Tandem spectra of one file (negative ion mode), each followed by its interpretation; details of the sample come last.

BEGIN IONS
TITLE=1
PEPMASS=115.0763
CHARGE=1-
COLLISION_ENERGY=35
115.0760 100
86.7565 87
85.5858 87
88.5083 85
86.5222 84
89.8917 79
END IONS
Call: Tentative composition C6H11O2-. This scan alone may not settle the call. Some main peaks are unassigned, so the spectrum may be mixed. The spectrum may be mixed. Observed at 20.5 min.

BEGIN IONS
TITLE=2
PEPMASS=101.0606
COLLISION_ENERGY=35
59.0135 100 C2H3O2- (loss of C3H6)
65.8740 18
60.0167 18
64.6623 16
65.8812 15
69.6984 14
END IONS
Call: Tentative composition C5H9O2-. Estimated probability 0.54. Observed at 20.5 min.

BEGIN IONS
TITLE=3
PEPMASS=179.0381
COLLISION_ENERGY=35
59.0135 100 C2H3O2-
159.5674 4
79.4144 3
67.5850 3
157.1855 3
58.0251 3
70.1499 3
176.4799 3
120.4815 3
END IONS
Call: C6H11O4S-; most likely C6H12O4S as [M-H]-. No structure assigned. This scan alone may not settle the call. Estimated probability 0.83. Observed at 20.5 min.

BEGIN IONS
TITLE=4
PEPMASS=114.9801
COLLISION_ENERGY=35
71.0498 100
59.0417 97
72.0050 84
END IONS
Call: Tentative composition CH4ClO4-. Another ion of the same compound would help confirm this. Some main peaks are unassigned, so the spectrum may be mixed. The spectrum may be mixed. Observed at 20.5 min.

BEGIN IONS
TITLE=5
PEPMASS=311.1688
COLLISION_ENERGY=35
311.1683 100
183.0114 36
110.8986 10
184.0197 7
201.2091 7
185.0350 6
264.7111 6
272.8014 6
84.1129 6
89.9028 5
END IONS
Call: Composition C17H27O3S-; not identified further. This scan alone may not settle the call. Observed at 20.5 min.

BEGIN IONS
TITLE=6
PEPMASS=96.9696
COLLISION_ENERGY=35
60.9927 100 CHO3- (loss of HCl)
62.3004 8
87.1356 8
76.1496 7
62.1653 7
93.4400 7
91.8441 7
END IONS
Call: Tentative composition CH2ClO3-. This scan alone may not settle the call. Estimated probability 0.86. Observed at 20.5 min.
Candidates, with the chance of each: chloromethanetriol, OC(O)(O)Cl as [M-H]- (0.15); Carbonic acid, O=C(O)O as [M+Cl]- (0.14); not listed (0.71)

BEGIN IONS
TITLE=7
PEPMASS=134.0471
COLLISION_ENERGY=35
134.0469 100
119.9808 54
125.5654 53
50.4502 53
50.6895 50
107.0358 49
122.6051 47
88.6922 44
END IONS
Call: Composition C5H4N5-; not identified further. This scan alone may not settle the call. Some main peaks are unassigned, so the spectrum may be mixed. Observed at 20.5 min.

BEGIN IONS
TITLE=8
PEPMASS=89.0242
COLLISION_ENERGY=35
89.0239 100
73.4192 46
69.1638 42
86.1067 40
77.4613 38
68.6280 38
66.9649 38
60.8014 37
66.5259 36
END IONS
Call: Composition C3H5O3-; not identified further. May be an in-source fragment. Some main peaks are unassigned, so the spectrum may be mixed. Observed at 20.5 min.

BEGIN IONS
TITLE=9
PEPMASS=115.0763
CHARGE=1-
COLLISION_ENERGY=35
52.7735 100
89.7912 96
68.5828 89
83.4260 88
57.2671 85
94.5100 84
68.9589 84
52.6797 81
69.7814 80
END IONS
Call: Tentative composition C6H11O2-. This scan alone may not settle the call. Some main peaks are unassigned, so the spectrum may be mixed. The spectrum may be mixed. Observed at 20.5 min.

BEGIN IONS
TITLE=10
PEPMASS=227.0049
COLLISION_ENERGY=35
59.0135 100 C2H3O2-
166.9831 22 C4H7O3S2- (loss of C2H4O2)
184.1497 7
65.0259 7
148.9730 7 C4H5O2S2- (loss of C2H6O3)
58.9054 7
51.0429 7
113.0750 6
END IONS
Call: Tentative composition C6H11O5S2-. This scan alone may not settle the call. Estimated probability 0.69. The spectrum may be mixed. Observed at 20.6 min.

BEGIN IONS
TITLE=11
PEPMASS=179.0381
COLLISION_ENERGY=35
59.0135 100 C2H3O2-
58.5378 4
94.4369 4
97.8431 3
120.8000 3
66.1981 3
69.6266 3
64.2917 3
165.9602 3
119.4910 3
END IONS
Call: C6H11O4S-; most likely C6H12O4S as [M-H]-. No structure assigned. This scan alone may not settle the call. Estimated probability 0.83. Observed at 20.6 min.

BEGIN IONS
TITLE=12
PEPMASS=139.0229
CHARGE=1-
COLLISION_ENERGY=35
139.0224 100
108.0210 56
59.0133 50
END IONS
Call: Tentative composition C6H4NO3-. The selected precursor is its M+1 isotope peak. Observed at 20.6 min.

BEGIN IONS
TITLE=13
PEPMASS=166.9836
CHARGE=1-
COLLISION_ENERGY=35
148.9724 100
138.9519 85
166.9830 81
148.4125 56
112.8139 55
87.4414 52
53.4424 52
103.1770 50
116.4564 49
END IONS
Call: Reads as inorganic or metal-containing ion. This scan alone may not settle the call. Estimated probability 0.78. Observed at 20.6 min.

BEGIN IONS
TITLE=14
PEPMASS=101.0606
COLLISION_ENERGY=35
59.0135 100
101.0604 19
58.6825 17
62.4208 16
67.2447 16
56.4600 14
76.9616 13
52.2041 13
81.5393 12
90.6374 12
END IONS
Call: Tentative composition C5H9O2-. This scan alone may not settle the call. Observed at 20.6 min.

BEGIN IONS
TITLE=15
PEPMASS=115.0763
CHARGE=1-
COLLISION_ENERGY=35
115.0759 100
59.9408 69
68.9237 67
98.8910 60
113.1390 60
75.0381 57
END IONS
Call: Composition C6H11O2-; not identified further. This scan alone may not settle the call. Some main peaks are unassigned, so the spectrum may be mixed. Observed at 20.6 min.

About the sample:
Sample origin: Vibrio cholerae
Mass spectrometer: Thermo Fusion Orbitrap
Sample metadata: material: bacterial cells; strain: N16961 background; method: hilic neg; factor: mutanat; sample source: Bacterial origin
Dataset: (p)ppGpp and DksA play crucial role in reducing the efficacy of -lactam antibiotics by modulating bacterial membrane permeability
